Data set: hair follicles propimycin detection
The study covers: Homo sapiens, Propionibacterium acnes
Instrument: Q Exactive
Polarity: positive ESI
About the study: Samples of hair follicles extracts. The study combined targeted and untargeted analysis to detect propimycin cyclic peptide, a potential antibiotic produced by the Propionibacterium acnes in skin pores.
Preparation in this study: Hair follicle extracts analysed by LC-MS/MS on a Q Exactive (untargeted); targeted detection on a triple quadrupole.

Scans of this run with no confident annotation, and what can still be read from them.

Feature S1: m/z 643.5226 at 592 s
81.070 10 C6H9+
83.086 3 C6H11+
85.076 1
85.102 5 C6H13+
86.061 1
89.060 1
89.954 1
93.071 1 C7H9+
95.086 10 C7H11+
97.102 2 C7H13+
107.086 2 C8H11+
109.102 3 C8H13+
121.103 6
125.098 1
135.118 3
151.920 1
236.240 2
254.250 2
267.823 1
268.268 7
269.251 10
283.263 13 C18H35O2+
297.280 13 C19H37O2+
313.273 2 C19H37O3+
339.296 2
370.361 1 C27H46+•
372.997 1
560.444 2
624.609 5
625.594 10
643.526 100 C39H72NaO5+ (precursor)
ID: Ion formula probably C39H72NaO5+. A better scan would help confirm this.

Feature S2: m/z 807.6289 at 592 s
79.055 1 C6H7+
81.070 4 C6H9+
82.074 1
83.086 3 C6H11+
85.102 2 C6H13+
89.060 1
93.071 2 C7H9+
95.086 5 C7H11+
97.102 2 C7H13+
107.087 1 C8H11+
109.102 3
111.081 1 C7H11O+
121.101 5
122.105 1
123.118 2
135.117 3
149.134 1
219.213 1
255.234 1
283.230 2
285.245 1
311.259 3 C19H35O3+
447.356 2
493.435 1
519.451 2
521.463 2
525.386 1
533.465 1
534.466 1 C34H62O4+•
535.475 2 C34H63O4+
547.478 1
548.481 1
549.489 1
551.400 1
555.448 1
807.635 100 C46H88NaO9+ (precursor)
ID: Ion formula probably C46H88NaO9+. This ion alone may not settle the call.

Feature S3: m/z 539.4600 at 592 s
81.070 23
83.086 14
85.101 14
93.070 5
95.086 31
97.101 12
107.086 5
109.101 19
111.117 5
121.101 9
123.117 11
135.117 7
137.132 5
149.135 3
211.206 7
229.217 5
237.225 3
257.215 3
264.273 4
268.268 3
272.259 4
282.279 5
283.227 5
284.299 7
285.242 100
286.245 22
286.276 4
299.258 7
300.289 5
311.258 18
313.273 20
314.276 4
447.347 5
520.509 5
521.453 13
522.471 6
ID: By mass alone: 137.132 C10H17+, 111.117 C8H15+, 109.101 C8H13+, 97.101 C7H13+, 95.086 C7H11+, 93.070 C7H9+, 85.101 C6H13+, 83.086 C6H11+, 81.070 C6H9+. No confident formula. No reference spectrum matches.

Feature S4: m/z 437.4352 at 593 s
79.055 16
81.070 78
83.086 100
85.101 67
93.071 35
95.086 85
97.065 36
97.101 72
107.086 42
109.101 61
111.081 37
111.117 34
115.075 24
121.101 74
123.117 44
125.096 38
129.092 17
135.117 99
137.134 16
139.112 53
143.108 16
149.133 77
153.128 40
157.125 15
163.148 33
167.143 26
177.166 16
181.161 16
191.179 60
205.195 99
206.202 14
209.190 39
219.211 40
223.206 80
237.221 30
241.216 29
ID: Candidate ion formulas, none certain: C29H57O2+, score 0.73. Under C29H57O2+: fragment formulas: 241.216 C15H29O2+, 237.221 C16H29O+, 223.206 C15H27O+, 219.211 C16H27+, 209.190 C14H25O+, 205.195 C15H25+, 191.179 C14H23+, 167.143 C11H19O+, 163.148 C12H19+, 153.128 C10H17O+, 149.133 C11H17+, 139.112 C9H15O+, 125.096 C8H13O+, 115.075 C6H11O2+, 111.117 C8H15+, 111.081 C7H11O+, 109.101 C8H13+, 107.086 C8H11+, 97.101 C7H13+, 97.065 C6H9O+, 95.086 C7H11+, 93.071 C7H9+, 85.101 C6H13+, 83.086 C6H11+, 81.070 C6H9+, 79.055 C6H7+. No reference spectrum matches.

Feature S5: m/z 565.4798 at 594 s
79.055 8 C6H7+
81.070 51 C6H9+
83.086 38 C6H11+
85.101 14 C6H13+
93.070 15 C7H9+
95.086 56 C7H11+
97.065 8 C6H9O+
97.101 35 C7H13+
107.086 16 C8H11+
109.102 36
111.080 10 C7H11O+
111.118 15
121.101 39
123.118 23
125.098 7
125.134 5
135.117 30
137.133 12 C10H17+
139.113 7
149.133 15 C11H17+
163.151 7
219.211 15 C16H27+
237.221 12 C16H29O+
264.273 6
282.278 11
283.231 8
285.242 17 C17H33O3+
295.298 11 C20H39O+
310.309 12
311.259 100 C19H35O3+
312.262 27
337.279 7
339.289 20 C21H39O3+
447.346 13
547.470 17 C35H63O4+ loss of H2O
565.475 10
ID: Ion formula probably C35H65O5+. This ion alone may not settle the call.

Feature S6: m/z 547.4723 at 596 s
79.054 18 C6H7+
81.070 89 C6H9+
83.086 69 C6H11+
85.102 23 C6H13+
91.055 9 C7H7+
93.070 41 C7H9+
95.086 91 C7H11+
97.065 18 C6H9O+
97.101 59 C7H13+
107.086 35 C8H11+
109.101 53 C8H13+
111.080 33 C7H11O+
111.117 17 C8H15+
113.097 9 C7H13O+
119.086 6 C9H11+
121.101 80
123.117 32
125.097 14
135.117 68
136.122 8
137.133 15 C10H17+
139.113 13
149.133 29 C11H17+
151.098 9
163.149 17 C12H19+
177.165 5 C13H21+
191.182 11
205.198 9
219.211 27 C16H27+
237.221 23 C16H29O+
308.298 5
311.257 25 C19H35O3+
447.345 28 C28H47O4+
448.359 11
530.504 9
547.472 100 C35H63O4+ (precursor)
ID: C35H63O4+; most likely C35H64O5 as [M+H-H2O]+. No structure assigned. Class: Glycerolipids.

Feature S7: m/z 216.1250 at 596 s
81.045 19 C4H5N2+
82.053 15
83.060 10 C4H7N2+
93.045 12 C5H5N2+
95.060 24 C5H7N2+
97.076 19 C5H9N2+
107.060 18 C6H7N2+
108.056 10 C5H6N3+
109.076 12 C6H9N2+
110.071 12 C5H8N3+
120.056 13 C6H6N3+ loss of C5H8N2
122.071 23 C6H8N3+ loss of C5H6N2
124.087 13 C6H10N3+ loss of C5H4N2
133.065 15
134.071 86 C7H8N3+ loss of C4H6N2
135.067 26 C6H7N4+ loss of C5H7N
135.079 18 C7H9N3+•
136.076 11
136.088 24
137.084 8
147.068 8
148.089 21
149.082 26 C7H9N4+ loss of C4H5N
150.105 11
159.067 12 C8H7N4+ loss of C3H7N
161.082 19 C8H9N4+ loss of C3H5N
163.098 16 C8H11N4+ loss of C3H3N
173.082 48 C9H9N4+ loss of C2H5N
174.090 50 C9H10N4+•
175.098 100 C9H11N4+ loss of C2H3N
176.094 33
176.108 64
177.103 10
189.114 14 C10H13N4+ loss of HCN
202.111 8
216.125 91 C11H14N5+ (precursor)
ID: Ion formula probably C11H14N5+. The call may need more than this one scan.

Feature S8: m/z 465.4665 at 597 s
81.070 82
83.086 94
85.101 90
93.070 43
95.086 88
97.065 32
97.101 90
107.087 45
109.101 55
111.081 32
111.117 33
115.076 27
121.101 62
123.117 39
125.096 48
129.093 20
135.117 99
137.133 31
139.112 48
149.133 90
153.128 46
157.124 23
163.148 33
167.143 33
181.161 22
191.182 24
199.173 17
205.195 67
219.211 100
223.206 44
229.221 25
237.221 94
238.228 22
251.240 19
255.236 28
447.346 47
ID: Candidate ion formulas, none certain: C31H61O2+, score 0.78. Under C31H61O2+: fragments: 237.221 C16H29O+, 223.206 C15H27O+, 219.211 C16H27+, 205.195 C15H25+, 167.143 C11H19O+, 163.148 C12H19+, 153.128 C10H17O+, 149.133 C11H17+, 139.112 C9H15O+, 137.133 C10H17+, 125.096 C8H13O+, 111.117 C8H15+, 111.081 C7H11O+, 109.101 C8H13+, 107.087 C8H11+, 97.101 C7H13+, 97.065 C6H9O+, 95.086 C7H11+, 93.070 C7H9+, 85.101 C6H13+, 83.086 C6H11+, 81.070 C6H9+. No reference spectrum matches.

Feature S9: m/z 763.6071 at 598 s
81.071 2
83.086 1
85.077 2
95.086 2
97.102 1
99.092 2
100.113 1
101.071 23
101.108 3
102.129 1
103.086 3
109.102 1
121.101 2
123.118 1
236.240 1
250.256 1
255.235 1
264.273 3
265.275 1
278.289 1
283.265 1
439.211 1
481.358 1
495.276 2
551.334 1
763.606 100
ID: By mass alone: 103.086 C4H11N2O+, 102.129 C6H16N+, 101.108 C5H13N2+, 101.071 C4H9N2O+, 100.113 C6H14N+, 99.092 C5H11N2+, 95.086 C7H11+, 85.077 C4H9N2+, 83.086 C6H11+, 81.071 C6H9+. No confident formula. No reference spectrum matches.

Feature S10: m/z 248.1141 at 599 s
81.070 4 C6H9+
83.086 1
93.071 1
95.060 7 C5H7N2+
95.086 5 C7H11+
107.087 2
109.101 5 C8H13+
110.073 3
120.055 6 C6H6N3+
121.103 2
123.118 1
124.087 6 C6H10N3+
135.119 3
137.082 60 C6H9N4+
138.087 4
149.083 2
161.082 100 C8H9N4+ loss of C3H5NO2
162.086 10
165.077 11 C7H9N4O+ loss of C4H5NO
179.093 76 C8H11N4O+ loss of C3H3NO
180.097 7
202.112 6
205.122 1
207.088 11 C9H11N4O2+ loss of C2H3N
220.119 27 C10H14N5O+ loss of CO
221.123 5
231.212 1
232.078 2
ID: Ion formula probably C11H14N5O2+.

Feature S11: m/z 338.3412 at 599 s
79.055 8 C6H7+
81.070 55 C6H9+
83.086 90 C6H11+
85.101 34 C6H13+
93.070 19 C7H9+
95.086 57 C7H11+
97.066 15 C6H9O+
97.101 100 C7H13+
98.106 6
100.076 5 C5H10NO+
103.040 4
105.070 4
107.087 18
109.101 34 C8H13+
111.082 16
111.117 38 C8H15+
114.092 6 C6H12NO+
121.101 34
123.117 17
125.098 11
125.134 9
128.108 8 C7H14NO+
133.102 4
135.117 32
137.134 6 C10H17+
139.113 10
149.132 22 C11H17+
156.176 4
163.150 12
280.263 17 C18H34NO+ loss of C4H10
298.273 34
303.304 21 C22H39+ loss of H2O + NH3
321.314 23 C22H41O+ loss of NH3
322.280 5
322.323 4
338.341 57 C22H44NO+ (precursor)
ID: C22H44NO+; most likely C22H43NO as [M+H]+. No structure assigned.
